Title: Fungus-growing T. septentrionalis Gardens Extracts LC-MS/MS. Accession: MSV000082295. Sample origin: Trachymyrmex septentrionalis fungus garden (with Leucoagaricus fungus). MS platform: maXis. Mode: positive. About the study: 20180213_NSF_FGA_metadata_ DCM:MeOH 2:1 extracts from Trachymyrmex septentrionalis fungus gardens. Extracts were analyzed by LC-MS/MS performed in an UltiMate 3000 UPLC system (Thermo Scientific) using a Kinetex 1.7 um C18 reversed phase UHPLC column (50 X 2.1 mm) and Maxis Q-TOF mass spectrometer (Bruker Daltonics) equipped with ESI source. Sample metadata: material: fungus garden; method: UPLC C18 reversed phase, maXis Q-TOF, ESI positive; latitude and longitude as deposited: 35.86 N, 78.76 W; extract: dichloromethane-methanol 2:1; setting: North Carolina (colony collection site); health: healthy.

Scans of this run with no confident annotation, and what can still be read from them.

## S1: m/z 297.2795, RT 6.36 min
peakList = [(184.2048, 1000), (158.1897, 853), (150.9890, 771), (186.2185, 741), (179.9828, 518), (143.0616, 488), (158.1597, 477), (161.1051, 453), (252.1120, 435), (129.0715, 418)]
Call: Best ion formula, uncertain: C19H37O2+. A better scan would help confirm this. Much of the strong signal is not assigned to this ion.

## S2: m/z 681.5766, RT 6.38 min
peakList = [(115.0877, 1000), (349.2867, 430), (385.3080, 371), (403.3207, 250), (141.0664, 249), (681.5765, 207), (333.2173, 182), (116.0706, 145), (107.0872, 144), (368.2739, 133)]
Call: Best ion formula, uncertain: C40H77N2O6+.
Peak formulas, by exact mass: 115.0877: C5H11N2O+; 116.0706: C5H10NO2+; 141.0664: C6H9N2O2+; 333.2173: C19H29N2O3+; 368.2739: C25H36O2+•; 385.3080: C21H41N2O4+; 681.5765: precursor
Chance of each structure for C40H76N2O6 [M+H]+: CCCCCCCCCCCCCC(CC(=O)NC(CCCN)C(=O)O)OC(=O)C(O)CCCCCCCCC1CC1CCCCCC (0.29); CCCCCCCCCCCCCC(CC(=O)NC(CCCN)C(=O)O)OC(=O)CC(O)CCCCCCCC1CC1CCCCCC (0.05); other (0.66)

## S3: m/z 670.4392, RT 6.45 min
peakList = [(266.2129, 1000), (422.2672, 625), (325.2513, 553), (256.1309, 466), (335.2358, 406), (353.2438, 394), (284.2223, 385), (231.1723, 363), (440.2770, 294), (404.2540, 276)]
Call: Tentatively Stephensiolide I, CCCCCCCCCCCC(=O)NC1C(=O)NC(CO)C(=O)NC(CO)C(=O)NC(C(C)C)C(=O)NC(C(C)CC)C(=O)OC1C or a related isomer (C33H59N5O9, [M+H]+). A better scan would help confirm this.
Peak formulas, by exact mass: 231.1723: C11H23N2O3+; 266.2129: C16H28NO2+; 284.2223: C16H30NO3+; 353.2438: C19H33N2O4+; 422.2672: C22H36N3O5+; 440.2770: C22H38N3O6+
Chance of each structure for C33H59N5O9 [M+H]+: Stephensiolide I, CCCCCCCCCCCC(=O)NC1C(=O)NC(CO)C(=O)NC(CO)C(=O)NC(C(C)C)C(=O)NC(C(C)CC)C(=O)OC1C (0.62); other (0.38)

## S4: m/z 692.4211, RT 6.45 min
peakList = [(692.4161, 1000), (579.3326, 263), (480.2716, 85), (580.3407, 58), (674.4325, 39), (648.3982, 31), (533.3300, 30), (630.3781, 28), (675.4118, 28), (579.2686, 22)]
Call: Tentatively Stephensiolide I, CCCCCCCCCCCC(=O)NC1C(=O)NC(CO)C(=O)NC(CO)C(=O)NC(C(C)C)C(=O)NC(C(C)CC)C(=O)OC1C or a related isomer (C33H59N5O9, [M+Na]+). Likely class: Peptidomimetics. This ion alone may not settle the call.
Peak formulas, by exact mass: 630.3781: C32H53N3NaO8+ (loss of CH6N2O); 692.4161: precursor

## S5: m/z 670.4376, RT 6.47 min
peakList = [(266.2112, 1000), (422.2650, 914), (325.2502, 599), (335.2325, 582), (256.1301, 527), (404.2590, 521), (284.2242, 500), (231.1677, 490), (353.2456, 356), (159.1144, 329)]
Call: Tentatively Stephensiolide I, CCCCCCCCCCCC(=O)NC1C(=O)NC(CO)C(=O)NC(CO)C(=O)NC(C(C)C)C(=O)NC(C(C)CC)C(=O)OC1C or a related isomer (C33H59N5O9, [M+H]+). Likely class: Peptidomimetics.
Peak formulas, by exact mass: 256.1301: C11H18N3O4+; 266.2112: C16H28NO2+; 284.2242: C16H30NO3+; 325.2502: C18H33N2O3+; 335.2325: C19H31N2O3+; 404.2590: C24H36O5+•; 422.2650: C22H36N3O5+
Chance of each structure for C33H59N5O9 [M+H]+: Stephensiolide I, CCCCCCCCCCCC(=O)NC1C(=O)NC(CO)C(=O)NC(CO)C(=O)NC(C(C)C)C(=O)NC(C(C)CC)C(=O)OC1C (0.27); other (0.73)

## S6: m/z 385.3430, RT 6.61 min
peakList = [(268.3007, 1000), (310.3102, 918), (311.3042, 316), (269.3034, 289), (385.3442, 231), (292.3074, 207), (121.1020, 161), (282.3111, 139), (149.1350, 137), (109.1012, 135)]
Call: Best ion formula, uncertain: C22H45N2O3+.
Peak formulas, by exact mass: 109.1012: C8H13+; 121.1020: C9H13+; 268.3007: C18H38N+; 310.3102: C20H40NO+ (loss of C2H5NO2); 311.3042: C19H39N2O+ (loss of C3H6O2); 385.3442: precursor

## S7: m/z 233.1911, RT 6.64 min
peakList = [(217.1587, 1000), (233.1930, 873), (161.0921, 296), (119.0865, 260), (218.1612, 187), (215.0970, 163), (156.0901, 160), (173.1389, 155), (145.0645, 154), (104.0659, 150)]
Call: Small ions: 119.0865 C9H11+.

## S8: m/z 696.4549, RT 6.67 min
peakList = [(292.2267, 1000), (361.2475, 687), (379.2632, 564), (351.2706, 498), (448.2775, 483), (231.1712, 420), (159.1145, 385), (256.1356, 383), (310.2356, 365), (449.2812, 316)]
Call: Likely formula C35H61N5O9 ([M+H]+, ion C35H62N5O9+). Likely class: Peptidomimetics.
Peak formulas, by exact mass: 231.1712: C11H23N2O3+; 292.2267: C18H30NO2+; 351.2706: C25H35O+; 379.2632: C26H35O2+
Chance of each structure for C35H61N5O9 [M+H]+: Stephensiolide J, CCCCCCCCC=CCCCC(=O)NC1C(=O)NC(CO)C(=O)NC(CO)C(=O)NC(C(C)C)C(=O)NC(C(C)CC)C(=O)OC1C (0.38); other (0.62)
